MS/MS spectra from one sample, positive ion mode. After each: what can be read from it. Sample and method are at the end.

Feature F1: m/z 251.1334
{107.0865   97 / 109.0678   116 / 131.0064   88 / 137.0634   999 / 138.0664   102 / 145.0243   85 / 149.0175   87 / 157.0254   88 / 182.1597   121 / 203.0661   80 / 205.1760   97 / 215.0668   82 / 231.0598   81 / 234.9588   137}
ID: Fragments with one fitting formula: 107.0865 C8H11+. No formula scored well. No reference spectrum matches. RT = 258 s

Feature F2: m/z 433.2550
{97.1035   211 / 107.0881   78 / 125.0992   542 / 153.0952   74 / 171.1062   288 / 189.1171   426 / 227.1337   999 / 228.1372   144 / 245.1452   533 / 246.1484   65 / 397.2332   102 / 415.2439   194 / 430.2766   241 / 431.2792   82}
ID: Precursor loses H2O to 415.2439, 2 H2O to 397.2332. No formula scored well. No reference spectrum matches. RT = 291 s

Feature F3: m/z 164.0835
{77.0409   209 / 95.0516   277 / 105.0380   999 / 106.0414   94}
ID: Tentative formulas, best first: C5H14N3OS+, score 0.08. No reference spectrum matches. RT = 272 s

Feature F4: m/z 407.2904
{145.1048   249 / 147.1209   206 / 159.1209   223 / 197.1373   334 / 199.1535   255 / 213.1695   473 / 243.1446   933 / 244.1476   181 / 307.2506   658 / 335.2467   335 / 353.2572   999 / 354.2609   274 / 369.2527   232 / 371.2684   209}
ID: Precursor loses 2 H2O to 371.2684, 3 H2O to 353.2572. No formula scored well. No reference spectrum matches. RT = 294 s

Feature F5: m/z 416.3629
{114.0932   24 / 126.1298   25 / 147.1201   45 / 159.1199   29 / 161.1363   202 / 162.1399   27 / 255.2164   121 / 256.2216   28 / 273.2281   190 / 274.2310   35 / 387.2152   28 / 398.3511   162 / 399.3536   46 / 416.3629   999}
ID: Precursor loses H2O to 398.3511. Fragments with one fitting formula: 126.1298 C8H16N+, 114.0932 C6H12NO+. No formula scored well. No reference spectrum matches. RT = 299 s

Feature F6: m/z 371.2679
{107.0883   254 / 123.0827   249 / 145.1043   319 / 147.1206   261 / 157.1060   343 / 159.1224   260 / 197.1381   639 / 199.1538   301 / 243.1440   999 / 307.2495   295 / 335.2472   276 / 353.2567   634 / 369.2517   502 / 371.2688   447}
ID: Precursor loses H2O to 353.2567, 2 H2O to 335.2472, CH2O2 + H2O to 307.2495. No formula scored well. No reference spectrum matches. RT = 293 s

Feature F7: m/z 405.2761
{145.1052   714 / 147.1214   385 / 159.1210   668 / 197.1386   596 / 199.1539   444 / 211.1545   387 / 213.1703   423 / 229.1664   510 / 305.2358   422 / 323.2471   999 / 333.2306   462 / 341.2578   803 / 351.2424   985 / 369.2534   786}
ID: Tentative composition C23H37N2O4+. This ion alone may not settle the call. RT = 266 s

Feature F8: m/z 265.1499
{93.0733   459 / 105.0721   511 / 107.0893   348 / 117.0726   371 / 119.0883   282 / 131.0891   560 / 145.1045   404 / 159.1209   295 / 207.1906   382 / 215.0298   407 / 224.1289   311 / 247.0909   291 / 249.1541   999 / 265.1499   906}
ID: Tentative formulas, best first: C12H25O4S+, score 0.10. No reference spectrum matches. RT = 255 s

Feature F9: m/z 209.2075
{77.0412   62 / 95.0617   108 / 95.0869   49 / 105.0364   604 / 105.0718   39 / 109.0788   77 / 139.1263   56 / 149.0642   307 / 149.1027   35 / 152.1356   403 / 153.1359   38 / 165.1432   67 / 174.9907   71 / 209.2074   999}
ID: No formula scored well. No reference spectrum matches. RT = 262 s

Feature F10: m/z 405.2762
{107.0885   201 / 145.1049   196 / 197.1389   218 / 243.1457   185 / 305.2372   204 / 323.2476   632 "C22H31N2+ loss of CH6O4" / 324.2495   185 / 341.2574   507 "C22H33N2O+ loss of CH2O2 + H2O" / 351.2436   439 "C23H31N2O+ loss of 3 H2O" / 369.2543   999 "C23H33N2O2+ loss of 2 H2O" / 370.2581   229 / 387.2660   232 "C23H35N2O3+ loss of H2O" / 403.2248   254 / 403.2675   278}
ID: Tentative composition C23H37N2O4+. This ion alone may not settle the call. (p = 0.73). RT = 268 s

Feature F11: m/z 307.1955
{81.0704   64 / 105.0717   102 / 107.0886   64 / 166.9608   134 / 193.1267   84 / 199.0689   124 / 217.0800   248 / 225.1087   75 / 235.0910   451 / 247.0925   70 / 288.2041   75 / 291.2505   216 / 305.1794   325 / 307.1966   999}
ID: No formula scored well. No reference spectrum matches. RT = 298 s

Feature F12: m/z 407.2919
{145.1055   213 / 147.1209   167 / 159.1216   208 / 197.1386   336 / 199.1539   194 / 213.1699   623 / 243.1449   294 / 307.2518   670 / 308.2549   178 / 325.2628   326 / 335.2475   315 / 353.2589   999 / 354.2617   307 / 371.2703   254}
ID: Precursor loses 2 H2O to 371.2703, 3 H2O to 353.2589. No formula scored well. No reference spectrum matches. RT = 261 s

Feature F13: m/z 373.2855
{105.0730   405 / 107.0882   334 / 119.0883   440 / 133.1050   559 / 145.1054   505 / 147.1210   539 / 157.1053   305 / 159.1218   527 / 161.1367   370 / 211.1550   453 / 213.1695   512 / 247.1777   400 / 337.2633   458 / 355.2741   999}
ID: Precursor loses H2O to 355.2741, 2 H2O to 337.2633. No formula scored well. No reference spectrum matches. RT = 255 s

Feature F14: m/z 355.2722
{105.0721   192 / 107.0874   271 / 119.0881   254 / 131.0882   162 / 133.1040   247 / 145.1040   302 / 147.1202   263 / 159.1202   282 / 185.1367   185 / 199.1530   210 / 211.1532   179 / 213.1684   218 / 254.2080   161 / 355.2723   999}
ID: Fragments with one fitting formula: 107.0874 C8H11+. No formula scored well. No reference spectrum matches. RT = 311 s

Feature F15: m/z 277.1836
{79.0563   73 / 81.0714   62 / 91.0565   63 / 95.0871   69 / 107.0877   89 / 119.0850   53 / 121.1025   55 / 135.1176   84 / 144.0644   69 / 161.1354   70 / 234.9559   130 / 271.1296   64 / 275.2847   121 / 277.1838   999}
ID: Fragments with one fitting formula: 135.1176 C10H15+, 121.1025 C9H13+, 95.0871 C7H11+, 81.0714 C6H9+. No formula scored well. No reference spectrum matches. RT = 315 s

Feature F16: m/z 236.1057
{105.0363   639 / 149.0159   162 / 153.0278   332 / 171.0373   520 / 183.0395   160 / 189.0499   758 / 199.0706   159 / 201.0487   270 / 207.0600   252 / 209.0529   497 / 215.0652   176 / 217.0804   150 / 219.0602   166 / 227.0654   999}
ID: No formula scored well. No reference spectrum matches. RT = 286 s

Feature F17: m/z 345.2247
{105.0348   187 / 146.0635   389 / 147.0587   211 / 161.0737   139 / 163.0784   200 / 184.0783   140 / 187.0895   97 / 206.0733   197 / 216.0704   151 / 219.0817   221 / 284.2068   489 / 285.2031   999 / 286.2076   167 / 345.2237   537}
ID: Precursor loses C2H4O2 to 285.2031. Tentative formulas, best first: C17H33N2O3S+, score 0.16. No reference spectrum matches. RT = 320 s

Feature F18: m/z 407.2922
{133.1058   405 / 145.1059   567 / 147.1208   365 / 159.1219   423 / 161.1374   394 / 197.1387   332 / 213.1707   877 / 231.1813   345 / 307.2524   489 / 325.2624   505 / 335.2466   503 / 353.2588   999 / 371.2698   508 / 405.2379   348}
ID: Precursor loses 2 H2O to 371.2698, 3 H2O to 353.2588. No formula scored well. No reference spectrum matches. RT = 253 s

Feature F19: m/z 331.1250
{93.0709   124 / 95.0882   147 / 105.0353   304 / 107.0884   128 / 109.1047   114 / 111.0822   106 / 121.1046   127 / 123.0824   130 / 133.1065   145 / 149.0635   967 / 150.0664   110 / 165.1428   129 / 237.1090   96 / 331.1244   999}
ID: Fragments with one fitting formula: 123.0824 C8H11O+, 111.0822 C7H11O+, 93.0709 C7H9+. No formula scored well. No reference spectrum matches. RT = 284 s

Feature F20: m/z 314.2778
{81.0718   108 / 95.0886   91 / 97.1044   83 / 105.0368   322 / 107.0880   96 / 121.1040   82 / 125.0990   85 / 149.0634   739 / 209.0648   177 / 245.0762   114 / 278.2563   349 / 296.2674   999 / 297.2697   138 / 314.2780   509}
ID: Precursor loses H2O to 296.2674, 2 H2O to 278.2563. Fragments with one fitting formula: 81.0718 C6H9+. No formula scored well. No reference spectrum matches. RT = 292 s

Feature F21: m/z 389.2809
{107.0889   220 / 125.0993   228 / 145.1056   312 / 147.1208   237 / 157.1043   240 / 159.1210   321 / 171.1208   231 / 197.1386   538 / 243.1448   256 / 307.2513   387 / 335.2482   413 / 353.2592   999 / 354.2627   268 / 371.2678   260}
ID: Precursor loses H2O to 371.2678, 2 H2O to 353.2592, 3 H2O to 335.2482. No formula scored well. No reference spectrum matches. RT = 262 s

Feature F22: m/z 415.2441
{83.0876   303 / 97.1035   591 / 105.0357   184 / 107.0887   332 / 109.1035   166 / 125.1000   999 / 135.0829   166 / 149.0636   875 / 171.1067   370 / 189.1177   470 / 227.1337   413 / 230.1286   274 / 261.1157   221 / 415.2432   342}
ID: No formula scored well. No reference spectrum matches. RT = 286 s

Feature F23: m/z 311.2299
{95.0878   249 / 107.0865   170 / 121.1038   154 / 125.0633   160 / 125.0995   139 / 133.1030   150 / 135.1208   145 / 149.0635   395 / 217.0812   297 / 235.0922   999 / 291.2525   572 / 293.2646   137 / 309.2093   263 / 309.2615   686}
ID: Fragments with one fitting formula: 107.0865 C8H11+. No formula scored well. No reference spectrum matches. RT = 295 s

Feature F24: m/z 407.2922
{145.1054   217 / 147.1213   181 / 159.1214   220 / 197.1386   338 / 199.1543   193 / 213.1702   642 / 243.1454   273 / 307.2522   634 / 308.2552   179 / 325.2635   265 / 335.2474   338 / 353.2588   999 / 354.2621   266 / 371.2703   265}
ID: Precursor loses 2 H2O to 371.2703, 3 H2O to 353.2588. No formula scored well. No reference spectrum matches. RT = 263 s

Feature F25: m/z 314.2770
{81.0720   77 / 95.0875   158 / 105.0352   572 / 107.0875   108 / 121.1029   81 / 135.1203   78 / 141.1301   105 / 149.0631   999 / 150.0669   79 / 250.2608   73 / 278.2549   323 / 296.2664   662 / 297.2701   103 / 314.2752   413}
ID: Precursor loses H2O to 296.2664, 2 H2O to 278.2549. Fragments with one fitting formula: 107.0875 C8H11+, 95.0875 C7H11+. No formula scored well. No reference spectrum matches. RT = 301 s

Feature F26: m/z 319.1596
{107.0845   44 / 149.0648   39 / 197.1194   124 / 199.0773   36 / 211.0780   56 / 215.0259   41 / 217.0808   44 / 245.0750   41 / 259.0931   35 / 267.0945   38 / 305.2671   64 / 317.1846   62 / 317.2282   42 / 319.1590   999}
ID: No formula scored well. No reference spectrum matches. RT = 304 s

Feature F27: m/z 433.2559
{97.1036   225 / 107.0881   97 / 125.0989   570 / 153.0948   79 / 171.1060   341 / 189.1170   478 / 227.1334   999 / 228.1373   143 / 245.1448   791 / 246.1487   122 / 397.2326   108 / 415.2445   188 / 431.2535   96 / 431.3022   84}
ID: Precursor loses H2O to 415.2445, 2 H2O to 397.2326. No formula scored well. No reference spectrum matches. RT = 288 s

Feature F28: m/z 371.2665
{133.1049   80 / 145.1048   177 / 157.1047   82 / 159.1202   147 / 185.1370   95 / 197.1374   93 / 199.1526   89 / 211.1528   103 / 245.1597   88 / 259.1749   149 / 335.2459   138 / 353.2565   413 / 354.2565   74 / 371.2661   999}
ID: Precursor loses H2O to 353.2565, 2 H2O to 335.2459. No formula scored well. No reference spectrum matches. RT = 308 s

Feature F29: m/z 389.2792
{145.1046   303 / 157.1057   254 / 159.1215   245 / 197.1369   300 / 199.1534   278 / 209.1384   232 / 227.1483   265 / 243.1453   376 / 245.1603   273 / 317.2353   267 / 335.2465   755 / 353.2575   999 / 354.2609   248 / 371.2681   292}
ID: Precursor loses H2O to 371.2681, 2 H2O to 353.2575, 3 H2O to 335.2465. No formula scored well. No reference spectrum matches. RT = 291 s

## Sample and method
Species: Homo sapiens
Instrument: impact
Preparation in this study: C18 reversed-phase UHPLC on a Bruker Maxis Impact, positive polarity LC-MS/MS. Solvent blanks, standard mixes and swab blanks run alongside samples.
Material: Urine
Method: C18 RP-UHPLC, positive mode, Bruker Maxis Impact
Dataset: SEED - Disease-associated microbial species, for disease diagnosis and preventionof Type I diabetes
